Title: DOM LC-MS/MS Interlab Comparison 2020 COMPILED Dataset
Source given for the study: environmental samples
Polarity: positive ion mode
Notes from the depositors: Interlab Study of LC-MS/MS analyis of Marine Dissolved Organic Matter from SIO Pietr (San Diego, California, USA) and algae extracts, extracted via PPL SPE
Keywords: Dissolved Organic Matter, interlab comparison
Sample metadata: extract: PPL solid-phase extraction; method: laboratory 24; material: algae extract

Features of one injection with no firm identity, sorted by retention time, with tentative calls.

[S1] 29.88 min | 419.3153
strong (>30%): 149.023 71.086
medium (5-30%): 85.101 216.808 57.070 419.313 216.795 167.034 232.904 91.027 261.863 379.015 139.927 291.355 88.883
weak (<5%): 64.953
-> Candidate ion formulas, none certain: C26H43O4+, score 0.77. If right, neutral C26H42O4, [M+H]+. Assuming C26H43O4+: fragments: 167.034 C8H7O4+, 149.023 C8H5O3+, 85.101 C6H13+, 71.086 C5H11+, 57.070 C4H9+. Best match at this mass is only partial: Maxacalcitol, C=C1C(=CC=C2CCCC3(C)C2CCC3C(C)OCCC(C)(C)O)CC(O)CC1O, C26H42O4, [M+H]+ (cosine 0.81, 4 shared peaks).

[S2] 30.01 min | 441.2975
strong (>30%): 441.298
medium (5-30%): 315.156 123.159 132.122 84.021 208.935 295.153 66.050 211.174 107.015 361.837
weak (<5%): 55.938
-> Ion formula C26H42NaO4+; adduct and structure open. This ion alone may not settle the call.

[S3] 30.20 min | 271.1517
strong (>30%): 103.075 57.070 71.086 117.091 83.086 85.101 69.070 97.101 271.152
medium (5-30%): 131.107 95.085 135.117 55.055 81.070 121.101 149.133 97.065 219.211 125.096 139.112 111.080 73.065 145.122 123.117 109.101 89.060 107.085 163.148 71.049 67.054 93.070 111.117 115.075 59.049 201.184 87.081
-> Small ions: 145.122 C8H17O2+, 135.117 C10H15+, 131.107 C7H15O2+, 117.091 C6H13O2+, 115.075 C6H11O2+, 111.117 C8H15+, 109.101 C8H13+, 107.085 C8H11+, 103.075 C5H11O2+, 97.101 C7H13+, 95.085 C7H11+, 93.070 C7H9+, 89.060 C4H9O2+, 87.081 C5H11O+, 85.101 C6H13+, 83.086 C6H11+, 81.070 C6H9+, 73.065 C4H9O+, 71.086 C5H11+, 71.049 C4H7O+, 69.070 C5H9+, 67.054 C5H7+, 59.049 C3H7O+, 57.070 C4H9+, 55.055 C4H7+. Candidate ion formulas, none certain: C12H24NaO5+, score 0.13.

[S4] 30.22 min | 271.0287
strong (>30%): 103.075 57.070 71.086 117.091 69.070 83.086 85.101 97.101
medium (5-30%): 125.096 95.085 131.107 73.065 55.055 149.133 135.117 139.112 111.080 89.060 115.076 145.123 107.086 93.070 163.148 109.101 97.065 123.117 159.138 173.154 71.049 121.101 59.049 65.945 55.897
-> Small ions: 97.065 C6H9O+, 93.070 C7H9+, 71.049 C4H7O+, 69.070 C5H9+, 59.049 C3H7O+, 57.070 C4H9+, 55.055 C4H7+.

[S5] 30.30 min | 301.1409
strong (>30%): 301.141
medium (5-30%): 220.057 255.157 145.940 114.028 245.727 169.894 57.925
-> Ion formula C16H22NaO4+; adduct and structure open. This ion alone may not settle the call.

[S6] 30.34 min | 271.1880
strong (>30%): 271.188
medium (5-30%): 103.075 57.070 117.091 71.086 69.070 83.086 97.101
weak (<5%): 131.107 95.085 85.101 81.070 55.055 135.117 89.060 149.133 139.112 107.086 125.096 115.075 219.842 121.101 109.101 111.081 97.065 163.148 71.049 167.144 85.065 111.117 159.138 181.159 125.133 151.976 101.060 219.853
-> Small ions: 159.138 C9H19O2+, 131.107 C7H15O2+, 117.091 C6H13O2+, 103.075 C5H11O2+, 89.060 C4H9O2+, 85.101 C6H13+, 71.086 C5H11+, 71.049 C4H7O+, 69.070 C5H9+, 57.070 C4H9+, 55.055 C4H7+. Commonly read as 89.060 (polyethylene glycol unit), though other structures fit. Candidate ion formulas, none certain: C13H28NaO4+, score 0.14.

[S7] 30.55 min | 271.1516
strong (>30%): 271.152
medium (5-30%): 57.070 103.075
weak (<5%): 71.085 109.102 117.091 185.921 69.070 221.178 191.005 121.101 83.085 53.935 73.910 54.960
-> Best ion formula, uncertain: C10H19N6O3+. The call may need more than this one scan. Confidence 0.66.
Assigned peaks: 57.070 C4H9+; 69.070 C5H9+; 71.085 C5H11+; 83.085 C6H11+; 103.075 C5H11O2+; 117.091 C6H13O2+; 271.152 precursor

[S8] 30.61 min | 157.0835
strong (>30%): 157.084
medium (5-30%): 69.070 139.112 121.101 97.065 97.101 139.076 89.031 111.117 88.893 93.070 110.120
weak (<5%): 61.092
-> Best ion formula, uncertain: C6H14NaO3+. This scan alone may not settle the call.
